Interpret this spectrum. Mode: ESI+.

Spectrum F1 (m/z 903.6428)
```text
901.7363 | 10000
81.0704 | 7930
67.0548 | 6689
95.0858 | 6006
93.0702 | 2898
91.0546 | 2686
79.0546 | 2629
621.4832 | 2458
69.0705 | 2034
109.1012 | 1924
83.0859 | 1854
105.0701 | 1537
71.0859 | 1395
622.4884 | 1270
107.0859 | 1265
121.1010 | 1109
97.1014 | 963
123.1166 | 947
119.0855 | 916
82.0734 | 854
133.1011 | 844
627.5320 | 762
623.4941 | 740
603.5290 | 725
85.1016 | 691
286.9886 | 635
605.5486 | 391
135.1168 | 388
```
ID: Small ions: 133.1011 C10H13+, 123.1166 C9H15+, 121.1010 C9H13+, 119.0855 C9H11+, 109.1012 C8H13+, 107.0859 C8H11+, 105.0701 C8H9+, 97.1014 C7H13+, 95.0858 C7H11+, 93.0702 C7H9+, 91.0546 C7H7+, 85.1016 C6H13+, 83.0859 C6H11+, 81.0704 C6H9+, 79.0546 C6H7+, 71.0859 C5H11+, 69.0705 C5H9+, 67.0548 C5H7+. Formula: undetermined. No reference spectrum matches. Retention time: 5.0 min.

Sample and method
Acquired on: Q Exactive Plus
Method: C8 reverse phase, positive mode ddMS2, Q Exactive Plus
Run type: blank
Dataset: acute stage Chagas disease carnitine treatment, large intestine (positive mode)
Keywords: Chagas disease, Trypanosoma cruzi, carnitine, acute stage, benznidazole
